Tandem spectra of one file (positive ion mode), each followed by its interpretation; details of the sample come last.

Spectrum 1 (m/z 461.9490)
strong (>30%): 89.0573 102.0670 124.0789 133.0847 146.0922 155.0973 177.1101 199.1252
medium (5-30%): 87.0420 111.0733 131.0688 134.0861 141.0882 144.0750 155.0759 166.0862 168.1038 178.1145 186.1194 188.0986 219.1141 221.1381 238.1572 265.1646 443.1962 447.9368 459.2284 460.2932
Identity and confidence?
By mass alone: 89.0573 C4H9O2+, 87.0420 C4H7O2+. No formula scored well. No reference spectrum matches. Eluted at 224 s.

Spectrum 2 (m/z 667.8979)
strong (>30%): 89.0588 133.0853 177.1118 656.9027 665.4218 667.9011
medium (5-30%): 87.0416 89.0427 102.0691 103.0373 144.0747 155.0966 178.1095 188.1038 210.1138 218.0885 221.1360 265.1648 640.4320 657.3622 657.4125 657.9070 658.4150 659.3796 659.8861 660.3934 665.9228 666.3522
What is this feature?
By mass alone: 103.0373 C4H7O3+, 89.0588 C4H9O2+, 87.0416 C4H7O2+. No formula scored well. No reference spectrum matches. Eluted at 221 s.

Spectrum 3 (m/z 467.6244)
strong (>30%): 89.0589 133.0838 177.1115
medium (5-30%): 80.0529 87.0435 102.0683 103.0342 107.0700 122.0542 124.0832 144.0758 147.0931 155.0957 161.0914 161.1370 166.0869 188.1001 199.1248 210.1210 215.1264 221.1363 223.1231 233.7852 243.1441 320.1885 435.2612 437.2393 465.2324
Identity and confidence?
By mass alone: 161.1370 C6H17N4O+, 89.0589 C4H9O2+, 87.0435 C4H7O2+. No formula scored well. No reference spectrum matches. Eluted at 224 s.

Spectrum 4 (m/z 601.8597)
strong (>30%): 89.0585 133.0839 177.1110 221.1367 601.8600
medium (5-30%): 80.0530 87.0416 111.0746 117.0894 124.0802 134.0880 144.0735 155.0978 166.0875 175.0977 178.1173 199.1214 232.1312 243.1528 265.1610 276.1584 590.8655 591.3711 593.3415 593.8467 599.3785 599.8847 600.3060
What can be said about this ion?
By mass alone: 144.0735 C5H10N3O2+, 89.0585 C4H9O2+, 87.0416 C4H7O2+. No formula scored well. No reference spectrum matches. Eluted at 217 s.

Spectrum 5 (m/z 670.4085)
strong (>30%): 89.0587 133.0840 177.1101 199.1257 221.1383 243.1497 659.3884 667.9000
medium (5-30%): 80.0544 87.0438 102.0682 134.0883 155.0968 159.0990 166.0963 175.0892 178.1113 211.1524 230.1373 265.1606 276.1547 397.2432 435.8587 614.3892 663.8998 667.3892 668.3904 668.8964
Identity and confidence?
By mass alone: 89.0587 C4H9O2+, 87.0438 C4H7O2+. No formula scored well. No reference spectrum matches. Eluted at 222 s.

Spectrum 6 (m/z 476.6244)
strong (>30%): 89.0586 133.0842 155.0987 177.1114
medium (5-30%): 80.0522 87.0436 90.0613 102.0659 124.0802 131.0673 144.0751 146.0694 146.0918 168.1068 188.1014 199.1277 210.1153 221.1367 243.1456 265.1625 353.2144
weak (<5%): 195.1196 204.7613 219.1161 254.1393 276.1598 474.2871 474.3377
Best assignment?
By mass alone: 89.0586 C4H9O2+, 87.0436 C4H7O2+. No formula scored well. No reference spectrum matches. Eluted at 225 s.

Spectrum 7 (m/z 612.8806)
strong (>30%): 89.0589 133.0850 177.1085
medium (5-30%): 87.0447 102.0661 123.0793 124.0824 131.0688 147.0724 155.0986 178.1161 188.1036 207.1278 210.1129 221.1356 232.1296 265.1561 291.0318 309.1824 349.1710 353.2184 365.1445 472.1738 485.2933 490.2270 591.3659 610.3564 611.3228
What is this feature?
By mass alone: 89.0589 C4H9O2+, 87.0447 C4H7O2+. No formula scored well. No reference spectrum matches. Eluted at 219 s.

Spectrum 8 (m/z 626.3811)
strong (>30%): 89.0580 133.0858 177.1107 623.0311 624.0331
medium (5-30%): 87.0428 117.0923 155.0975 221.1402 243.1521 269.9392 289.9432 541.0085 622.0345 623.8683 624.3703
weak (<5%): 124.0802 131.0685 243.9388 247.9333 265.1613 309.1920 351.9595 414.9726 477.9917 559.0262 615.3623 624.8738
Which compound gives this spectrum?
By mass alone: 89.0580 C4H9O2+, 87.0428 C4H7O2+. No formula scored well. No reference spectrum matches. Eluted at 219 s.

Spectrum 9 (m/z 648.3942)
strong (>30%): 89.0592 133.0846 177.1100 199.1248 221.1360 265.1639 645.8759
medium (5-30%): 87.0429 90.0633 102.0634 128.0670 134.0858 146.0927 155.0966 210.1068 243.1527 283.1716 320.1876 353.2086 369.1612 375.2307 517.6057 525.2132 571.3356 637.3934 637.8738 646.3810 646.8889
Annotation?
Ion formula probably C32H58NO12+. A better scan would help confirm this. Confidence 0.83. Eluted at 221 s.
Assigned peaks: 571.3356 = C30H51O10+ loss of C2H7NO2; 375.2307 = C19H35O7+; 353.2086 = C23H29O3+; 283.1716 = C12H27O7+; 221.1360 = C10H21O5+; 177.1100 = C8H17O4+; 133.0846 = C6H13O3+; 89.0592 = C4H9O2+; 87.0429 = C4H7O2+

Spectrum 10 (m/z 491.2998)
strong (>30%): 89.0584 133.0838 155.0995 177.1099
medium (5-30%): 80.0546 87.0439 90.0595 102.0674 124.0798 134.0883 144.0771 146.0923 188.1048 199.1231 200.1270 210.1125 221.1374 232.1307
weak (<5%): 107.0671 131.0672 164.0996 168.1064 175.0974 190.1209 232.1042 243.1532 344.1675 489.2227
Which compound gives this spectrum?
Ion formula probably C28H43O7+. A better scan would help confirm this. Confidence 0.77. Eluted at 227 s.
Assigned peaks: 131.0672 = C6H11O3+; 87.0439 = C4H7O2+

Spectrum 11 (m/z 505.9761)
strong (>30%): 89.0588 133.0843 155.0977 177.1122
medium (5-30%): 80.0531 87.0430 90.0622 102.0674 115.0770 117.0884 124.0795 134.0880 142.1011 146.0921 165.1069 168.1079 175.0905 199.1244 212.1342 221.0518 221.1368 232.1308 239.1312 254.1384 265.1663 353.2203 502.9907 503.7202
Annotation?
By mass alone: 89.0588 C4H9O2+, 87.0430 C4H7O2+. No formula scored well. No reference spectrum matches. Eluted at 228 s.

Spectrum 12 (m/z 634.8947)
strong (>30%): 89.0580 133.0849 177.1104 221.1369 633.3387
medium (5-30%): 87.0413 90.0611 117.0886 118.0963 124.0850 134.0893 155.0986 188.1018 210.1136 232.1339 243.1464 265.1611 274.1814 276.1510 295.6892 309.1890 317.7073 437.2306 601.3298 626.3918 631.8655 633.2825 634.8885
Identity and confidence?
By mass alone: 118.0963 C4H12N3O+, 89.0580 C4H9O2+. No formula scored well. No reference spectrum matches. Eluted at 218 s.

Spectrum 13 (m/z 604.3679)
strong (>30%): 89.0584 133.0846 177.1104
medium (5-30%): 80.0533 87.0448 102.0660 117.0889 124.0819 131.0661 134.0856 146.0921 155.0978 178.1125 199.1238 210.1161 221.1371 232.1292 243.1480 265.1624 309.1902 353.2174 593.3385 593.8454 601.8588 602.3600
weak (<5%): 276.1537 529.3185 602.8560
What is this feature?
Ion formula probably C30H54NO11+. A better scan would help confirm this. Confidence 0.89. Eluted at 217 s.
Assigned peaks: 265.1624 = C12H25O6+; 232.1292 = C14H18NO2+; 221.1371 = C10H21O5+; 177.1104 = C8H17O4+; 133.0846 = C6H13O3+; 117.0889 = C6H13O2+; 89.0584 = C4H9O2+; 87.0448 = C4H7O2+

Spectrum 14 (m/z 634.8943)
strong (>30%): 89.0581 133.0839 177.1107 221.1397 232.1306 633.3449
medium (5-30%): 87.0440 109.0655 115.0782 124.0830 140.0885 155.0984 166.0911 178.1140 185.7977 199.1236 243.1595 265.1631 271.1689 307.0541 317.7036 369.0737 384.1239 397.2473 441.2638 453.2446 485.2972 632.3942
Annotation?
By mass alone: 89.0581 C4H9O2+, 87.0440 C4H7O2+. No formula scored well. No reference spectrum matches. Eluted at 220 s.

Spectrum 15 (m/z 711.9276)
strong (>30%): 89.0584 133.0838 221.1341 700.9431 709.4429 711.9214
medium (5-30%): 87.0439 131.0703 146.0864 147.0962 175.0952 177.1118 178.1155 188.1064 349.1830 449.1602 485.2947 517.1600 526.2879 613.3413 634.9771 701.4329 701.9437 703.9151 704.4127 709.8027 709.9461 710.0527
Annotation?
By mass alone: 89.0584 C4H9O2+, 87.0439 C4H7O2+. No formula scored well. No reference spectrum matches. Eluted at 223 s.

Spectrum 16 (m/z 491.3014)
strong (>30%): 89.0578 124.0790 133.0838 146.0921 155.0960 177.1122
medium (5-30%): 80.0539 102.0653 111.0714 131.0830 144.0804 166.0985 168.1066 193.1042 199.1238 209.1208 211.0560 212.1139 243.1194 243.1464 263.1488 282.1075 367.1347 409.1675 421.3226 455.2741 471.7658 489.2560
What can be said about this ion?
Ion formula probably C28H43O7+. A better scan would help confirm this. Confidence 0.76. Eluted at 228 s.
Assigned peaks: 455.2741 = C28H39O5+ loss of 2 H2O; 263.1488 = C12H23O6+; 243.1194 = C12H19O5+; 211.0560 = C10H11O5+; 193.1042 = C8H17O5+; 131.0830 = C10H11+

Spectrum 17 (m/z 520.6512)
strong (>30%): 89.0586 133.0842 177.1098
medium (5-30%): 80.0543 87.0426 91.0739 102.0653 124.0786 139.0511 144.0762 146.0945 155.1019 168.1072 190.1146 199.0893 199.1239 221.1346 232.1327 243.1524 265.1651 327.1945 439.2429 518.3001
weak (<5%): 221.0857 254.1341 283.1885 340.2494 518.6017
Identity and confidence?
By mass alone: 91.0739 C4H11O2+, 89.0586 C4H9O2+, 87.0426 C4H7O2+. No formula scored well. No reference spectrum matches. Eluted at 230 s.

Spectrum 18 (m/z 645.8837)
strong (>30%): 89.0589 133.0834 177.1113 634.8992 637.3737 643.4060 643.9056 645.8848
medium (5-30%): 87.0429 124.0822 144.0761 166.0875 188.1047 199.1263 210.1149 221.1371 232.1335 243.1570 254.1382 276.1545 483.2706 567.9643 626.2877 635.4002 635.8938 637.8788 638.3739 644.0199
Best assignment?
By mass alone: 89.0589 C4H9O2+, 87.0429 C4H7O2+. No formula scored well. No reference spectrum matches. Eluted at 218 s.

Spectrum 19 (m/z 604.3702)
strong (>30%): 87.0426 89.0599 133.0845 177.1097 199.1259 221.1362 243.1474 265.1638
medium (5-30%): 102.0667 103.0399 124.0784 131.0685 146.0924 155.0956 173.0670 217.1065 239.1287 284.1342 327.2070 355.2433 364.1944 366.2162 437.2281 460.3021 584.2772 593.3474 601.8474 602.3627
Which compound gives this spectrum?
Ion formula probably C30H54NO11+. A better scan would help confirm this. Confidence 0.87. Eluted at 219 s.
Assigned peaks: 460.3021 = C27H42NO5+ loss of C3H12O6; 364.1944 = C16H30NO8+; 355.2433 = C20H35O5+; 327.2070 = C25H27+; 284.1342 = C10H22NO8+; 221.1362 = C10H21O5+; 217.1065 = C10H17O5+; 177.1097 = C8H17O4+; 133.0845 = C6H13O3+; 131.0685 = C6H11O3+; 89.0599 = C4H9O2+; 87.0426 = C4H7O2+

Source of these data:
Sample origin: Homo sapiens
Acquired on: maXis
Study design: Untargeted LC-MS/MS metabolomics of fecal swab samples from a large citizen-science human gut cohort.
Clinical group: unhealthy (not otherwise specified)
Material: feces
Extract: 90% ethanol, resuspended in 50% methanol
Dataset: AmericanGut3K dataset
Tags: Fecal
